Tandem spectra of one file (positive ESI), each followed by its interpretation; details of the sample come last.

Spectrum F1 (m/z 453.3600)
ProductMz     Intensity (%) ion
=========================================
109.1014      13            C8H13+
135.1171      14            C10H15+
145.1030      16
147.1176      12            C11H15+
159.1176      21            C12H15+
173.1337      16            C13H17+
185.1337      15            C14H17+
194.1187      30
199.1487      17            C15H19+
213.1655      23            C16H21+
215.1804      12            C16H23+
227.1808      13            C17H23+
241.1965      14            C18H25+
253.1972      15
255.2114      21
323.2390      12
341.2505      16
363.3025      13
381.3187      46            C27H41O+ loss of H8O4
382.3246      15
399.3282      100           C27H43O2+ loss of 3 H2O
400.3331      21
What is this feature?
[M+H]+ of C27H48O5; probably 5beta-Bufol, CC(CCCC(C)(O)CO)C1CCC2C3C(O)CC4CC(O)CCC4(C)C3CC(O)C12C or a near isomer. Class: Steroids and steroid derivatives. RT = 5.8 min.
Structure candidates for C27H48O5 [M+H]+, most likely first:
- 5beta-Bufol, CC(CCCC(C)(O)CO)C1CCC2C3C(O)CC4CC(O)CCC4(C)C3CC(O)C12C, p=9%
- 5b-Cholestane-3a,7a,12a,24,25-pentol, CC(CCC(O)C(C)(C)O)C1CCC2C3C(O)CC4CC(O)CCC4(C)C3CC(O)C12C, p=6%
- 5b-Cholestane-3a,7a,12a,23R,25-pentol, CC(CC(O)CC(C)(C)O)C1CCC2C3C(O)CC4CC(O)CCC4(C)C3CC(O)C12C, p=5%
- 5beta-cholestane-3alpha,7alpha,12alpha,24,26-pentol, CC(CO)C(O)CCC(C)C1CCC2C3C(O)CC4CC(O)CCC4(C)C3CC(O)C12C, p=3%
- none of these, p=77%

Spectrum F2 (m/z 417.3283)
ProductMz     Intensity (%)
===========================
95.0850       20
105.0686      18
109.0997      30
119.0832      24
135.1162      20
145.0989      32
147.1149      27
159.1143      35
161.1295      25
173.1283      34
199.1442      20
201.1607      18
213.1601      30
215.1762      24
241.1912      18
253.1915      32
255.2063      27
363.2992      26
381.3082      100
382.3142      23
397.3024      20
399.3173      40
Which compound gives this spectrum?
Neutral losses: H2O to 399.3173, 2 H2O to 381.3082. Formula: undetermined. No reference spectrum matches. RT = 5.8 min

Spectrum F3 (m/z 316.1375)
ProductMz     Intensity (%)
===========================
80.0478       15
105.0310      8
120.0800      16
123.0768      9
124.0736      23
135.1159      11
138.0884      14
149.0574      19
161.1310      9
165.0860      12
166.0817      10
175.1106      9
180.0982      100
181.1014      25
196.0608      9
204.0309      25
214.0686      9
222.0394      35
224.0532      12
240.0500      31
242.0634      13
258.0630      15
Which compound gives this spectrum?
Ion formula probably C12H23NNaO7+. The call may need more than this one scan. RT = 5.8 min

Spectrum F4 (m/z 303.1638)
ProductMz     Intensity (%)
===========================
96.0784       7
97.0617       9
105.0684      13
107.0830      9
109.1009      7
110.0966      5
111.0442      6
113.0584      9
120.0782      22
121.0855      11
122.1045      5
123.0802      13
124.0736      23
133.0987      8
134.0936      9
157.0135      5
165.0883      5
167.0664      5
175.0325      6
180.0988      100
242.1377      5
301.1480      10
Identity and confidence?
Small ions: 121.0855 C5H13O3+, 110.0966 C7H12N+, 109.1009 C8H13+. Formula: undetermined. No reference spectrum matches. RT = 5.8 min

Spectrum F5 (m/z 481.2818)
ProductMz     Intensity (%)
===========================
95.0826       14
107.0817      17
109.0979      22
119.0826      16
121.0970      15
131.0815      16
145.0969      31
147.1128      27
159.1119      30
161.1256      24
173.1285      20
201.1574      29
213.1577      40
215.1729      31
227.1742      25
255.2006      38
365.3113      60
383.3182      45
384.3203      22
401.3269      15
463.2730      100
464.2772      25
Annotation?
Neutral losses: H2O to 463.2730, SO3 to 401.3269. Small ions: 147.1128 C6H15N2O2+, 145.0969 C6H13N2O2+, 131.0815 C5H11N2O2+, 121.0970 C4H13N2O2+. Formula: undetermined. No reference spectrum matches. RT = 5.9 min

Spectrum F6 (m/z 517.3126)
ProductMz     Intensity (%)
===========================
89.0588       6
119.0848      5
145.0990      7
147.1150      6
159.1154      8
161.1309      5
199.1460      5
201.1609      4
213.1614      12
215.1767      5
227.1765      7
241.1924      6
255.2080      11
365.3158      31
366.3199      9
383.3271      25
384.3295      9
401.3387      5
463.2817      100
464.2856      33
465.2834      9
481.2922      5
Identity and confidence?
Neutral losses: 3 H2O to 463.2817. Small ions: 89.0588 C4H9O2+. Formula: undetermined. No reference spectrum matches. RT = 5.9 min

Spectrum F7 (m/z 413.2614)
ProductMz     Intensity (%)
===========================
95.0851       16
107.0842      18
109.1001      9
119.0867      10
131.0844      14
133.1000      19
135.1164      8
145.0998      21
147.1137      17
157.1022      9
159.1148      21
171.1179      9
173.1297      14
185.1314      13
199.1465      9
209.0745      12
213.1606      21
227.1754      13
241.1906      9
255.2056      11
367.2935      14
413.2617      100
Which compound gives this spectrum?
Small ions: 171.1179 C13H15+, 157.1022 C12H13+, 119.0867 C9H11+. Formula: undetermined. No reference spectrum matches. RT = 5.9 min

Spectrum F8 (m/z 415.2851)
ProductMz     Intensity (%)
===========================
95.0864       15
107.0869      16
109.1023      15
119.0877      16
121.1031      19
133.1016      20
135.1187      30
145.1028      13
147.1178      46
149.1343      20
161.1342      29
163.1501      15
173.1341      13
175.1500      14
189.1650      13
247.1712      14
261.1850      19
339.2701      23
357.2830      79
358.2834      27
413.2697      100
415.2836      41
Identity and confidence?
Composition C24H40NaO4+; not identified further. RT = 6.1 min

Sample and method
Sample origin: Homo sapiens
Acquired on: maXis
Preparation in this study: Dry fecal swabs extracted with 90% ethanol, resuspended in 50% methanol; internal standards sulfonamides; C18 reverse-phase UHPLC, Bruker maXis Impact HD, positive ESI.
Material: feces (swab extract)
Method: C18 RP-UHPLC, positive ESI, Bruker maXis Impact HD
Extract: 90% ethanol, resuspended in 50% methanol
Dataset: feeding study
